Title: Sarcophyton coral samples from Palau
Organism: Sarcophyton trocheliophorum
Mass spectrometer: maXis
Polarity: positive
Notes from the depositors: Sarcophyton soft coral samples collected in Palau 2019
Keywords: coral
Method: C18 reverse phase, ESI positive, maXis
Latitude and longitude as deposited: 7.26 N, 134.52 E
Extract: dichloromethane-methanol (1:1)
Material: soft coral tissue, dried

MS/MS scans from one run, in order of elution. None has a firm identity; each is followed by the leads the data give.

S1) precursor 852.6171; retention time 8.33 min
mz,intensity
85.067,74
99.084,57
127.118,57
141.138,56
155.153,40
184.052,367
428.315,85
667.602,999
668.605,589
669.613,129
Tentative composition C48H87NO9P+. (p = 0.52).
Annotated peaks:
  667.602 = C45H79O3+

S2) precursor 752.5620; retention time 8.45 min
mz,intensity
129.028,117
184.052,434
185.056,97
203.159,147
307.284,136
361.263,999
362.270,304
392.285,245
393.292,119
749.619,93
Tentative composition C43H79NO7P+. This scan alone may not settle the call.

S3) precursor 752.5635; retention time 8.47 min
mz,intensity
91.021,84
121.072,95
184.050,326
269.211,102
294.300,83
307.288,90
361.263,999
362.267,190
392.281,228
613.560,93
Tentative composition C43H79NO7P+. This scan alone may not settle the call.

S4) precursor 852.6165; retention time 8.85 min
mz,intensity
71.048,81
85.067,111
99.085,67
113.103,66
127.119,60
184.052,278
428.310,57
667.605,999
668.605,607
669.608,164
Tentative composition C48H87NO9P+. (p = 0.52).
Annotated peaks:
  667.605 = C45H79O3+

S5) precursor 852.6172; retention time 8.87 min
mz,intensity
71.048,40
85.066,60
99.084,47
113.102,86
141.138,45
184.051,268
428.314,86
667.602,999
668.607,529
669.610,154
Tentative composition C48H87NO9P+. (p = 0.52).
Annotated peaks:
  71.048 = C4H7O+
  428.314 = C20H47NO6P+
  667.602 = C45H79O3+

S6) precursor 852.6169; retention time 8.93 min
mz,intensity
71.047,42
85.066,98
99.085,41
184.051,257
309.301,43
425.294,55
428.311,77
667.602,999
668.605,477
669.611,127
Tentative composition C48H87NO9P+. (p = 0.52).
Annotated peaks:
  85.066 = C5H9O+
  667.602 = C45H79O3+

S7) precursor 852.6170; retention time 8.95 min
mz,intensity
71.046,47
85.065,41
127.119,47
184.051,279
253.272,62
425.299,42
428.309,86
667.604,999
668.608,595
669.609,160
Tentative composition C48H87NO9P+. (p = 0.52).
Annotated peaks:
  85.065 = C5H9O+
  667.604 = C45H79O3+
  668.608 = C45H80O3+•

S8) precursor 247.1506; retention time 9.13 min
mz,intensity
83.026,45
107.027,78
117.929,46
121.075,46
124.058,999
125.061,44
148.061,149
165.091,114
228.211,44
No annotation.

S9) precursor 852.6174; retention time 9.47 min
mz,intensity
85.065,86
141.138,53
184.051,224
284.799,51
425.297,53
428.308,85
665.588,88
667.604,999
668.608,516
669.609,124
Tentative composition C48H87NO9P+. (p = 0.52).
Annotated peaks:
  85.065 = C5H9O+
  184.051 = C12H8O2+•
  665.588 = C45H77O3+
  667.604 = C45H79O3+
  668.608 = C41H83NO3P+

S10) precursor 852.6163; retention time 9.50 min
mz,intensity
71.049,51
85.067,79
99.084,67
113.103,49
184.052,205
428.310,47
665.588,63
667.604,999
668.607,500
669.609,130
Tentative composition C48H87NO9P+. (p = 0.52).
Annotated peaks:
  71.049 = C4H7O+
  665.588 = C45H77O3+
  667.604 = C45H79O3+

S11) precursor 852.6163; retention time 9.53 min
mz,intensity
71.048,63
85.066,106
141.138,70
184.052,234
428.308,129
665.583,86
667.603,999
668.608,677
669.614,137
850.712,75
Tentative composition C48H87NO9P+. (p = 0.52).
Annotated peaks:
  665.583 = C38H82O6P+
  667.603 = C45H79O3+
  668.608 = C45H80O3+•

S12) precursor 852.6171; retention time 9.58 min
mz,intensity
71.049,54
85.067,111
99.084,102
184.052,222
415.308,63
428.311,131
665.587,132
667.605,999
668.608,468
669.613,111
Tentative composition C48H87NO9P+. (p = 0.52).
Annotated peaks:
  71.049 = C4H7O+
  665.587 = C45H77O3+
  667.605 = C45H79O3+

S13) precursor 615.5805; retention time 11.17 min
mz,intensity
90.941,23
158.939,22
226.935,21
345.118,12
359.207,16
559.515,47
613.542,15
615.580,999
Reads as inorganic or metal-containing ion. (p = 0.65)

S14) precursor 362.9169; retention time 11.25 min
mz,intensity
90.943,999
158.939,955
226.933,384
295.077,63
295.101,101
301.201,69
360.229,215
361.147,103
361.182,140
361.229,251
Reads as inorganic or metal-containing ion. (p = 0.80)

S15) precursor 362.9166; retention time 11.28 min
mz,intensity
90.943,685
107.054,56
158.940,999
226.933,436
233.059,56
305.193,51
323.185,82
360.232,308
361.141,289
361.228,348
Reads as inorganic or metal-containing ion. (p = 0.80)

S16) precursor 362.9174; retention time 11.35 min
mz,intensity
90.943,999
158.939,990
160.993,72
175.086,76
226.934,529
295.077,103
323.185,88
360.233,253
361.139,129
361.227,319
Reads as inorganic or metal-containing ion. (p = 0.80)

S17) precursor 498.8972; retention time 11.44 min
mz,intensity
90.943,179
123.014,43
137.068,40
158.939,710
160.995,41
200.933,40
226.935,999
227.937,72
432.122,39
Reads as inorganic or metal-containing ion. (p = 0.80)

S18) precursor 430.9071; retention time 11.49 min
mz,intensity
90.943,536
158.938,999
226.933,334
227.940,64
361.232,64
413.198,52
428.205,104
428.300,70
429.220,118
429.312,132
Reads as inorganic or metal-containing ion. (p = 0.80)

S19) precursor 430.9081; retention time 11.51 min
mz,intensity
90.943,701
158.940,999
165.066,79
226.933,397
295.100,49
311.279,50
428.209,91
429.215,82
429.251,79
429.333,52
Reads as inorganic or metal-containing ion. (p = 0.80)

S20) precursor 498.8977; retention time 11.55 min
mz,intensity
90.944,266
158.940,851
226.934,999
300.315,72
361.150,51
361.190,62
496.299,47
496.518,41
Reads as inorganic or metal-containing ion. (p = 0.80)

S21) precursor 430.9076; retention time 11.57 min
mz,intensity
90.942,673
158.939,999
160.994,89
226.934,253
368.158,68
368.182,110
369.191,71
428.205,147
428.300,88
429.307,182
Reads as inorganic or metal-containing ion. (p = 0.80)

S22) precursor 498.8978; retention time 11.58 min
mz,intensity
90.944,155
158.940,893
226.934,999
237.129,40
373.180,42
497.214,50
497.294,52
Reads as inorganic or metal-containing ion. (p = 0.80)

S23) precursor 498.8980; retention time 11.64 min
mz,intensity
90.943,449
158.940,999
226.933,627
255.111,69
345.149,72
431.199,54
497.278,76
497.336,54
Reads as inorganic or metal-containing ion. (p = 0.80)

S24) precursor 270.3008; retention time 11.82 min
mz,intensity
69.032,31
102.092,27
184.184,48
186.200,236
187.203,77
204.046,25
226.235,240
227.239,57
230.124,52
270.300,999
Not annotated.

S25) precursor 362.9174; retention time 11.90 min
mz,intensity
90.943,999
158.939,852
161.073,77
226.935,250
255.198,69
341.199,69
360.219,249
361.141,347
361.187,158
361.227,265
Reads as inorganic or metal-containing ion. (p = 0.80)

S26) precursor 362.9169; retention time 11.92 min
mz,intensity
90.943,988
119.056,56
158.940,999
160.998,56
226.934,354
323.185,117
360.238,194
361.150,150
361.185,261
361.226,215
Reads as inorganic or metal-containing ion. (p = 0.80)

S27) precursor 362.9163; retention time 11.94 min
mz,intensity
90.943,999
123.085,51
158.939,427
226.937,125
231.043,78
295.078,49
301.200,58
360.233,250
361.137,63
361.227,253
Reads as inorganic or metal-containing ion. (p = 0.80)

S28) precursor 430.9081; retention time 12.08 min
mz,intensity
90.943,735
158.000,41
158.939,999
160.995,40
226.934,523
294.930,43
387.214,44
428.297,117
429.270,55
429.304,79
Reads as inorganic or metal-containing ion. (p = 0.80)

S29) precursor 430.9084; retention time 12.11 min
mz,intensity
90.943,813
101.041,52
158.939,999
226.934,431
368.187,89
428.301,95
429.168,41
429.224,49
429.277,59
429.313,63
Reads as inorganic or metal-containing ion. (p = 0.80)

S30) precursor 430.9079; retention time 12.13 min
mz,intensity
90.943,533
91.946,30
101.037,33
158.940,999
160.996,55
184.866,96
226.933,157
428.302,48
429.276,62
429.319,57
Reads as inorganic or metal-containing ion. (p = 0.80)

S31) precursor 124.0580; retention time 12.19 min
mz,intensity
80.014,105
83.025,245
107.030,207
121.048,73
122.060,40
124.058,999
Neutral losses: NH3 to 107.030.

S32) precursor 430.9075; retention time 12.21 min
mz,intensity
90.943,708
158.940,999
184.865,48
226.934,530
Reads as inorganic or metal-containing ion. (p = 0.80)

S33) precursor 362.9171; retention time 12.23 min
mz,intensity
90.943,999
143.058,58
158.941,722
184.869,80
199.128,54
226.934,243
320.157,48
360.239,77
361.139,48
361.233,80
Reads as inorganic or metal-containing ion. (p = 0.80)

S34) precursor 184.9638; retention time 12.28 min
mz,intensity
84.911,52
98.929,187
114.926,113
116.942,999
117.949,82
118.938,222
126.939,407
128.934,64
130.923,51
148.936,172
Reads as inorganic or metal-containing ion. (p = 0.80)
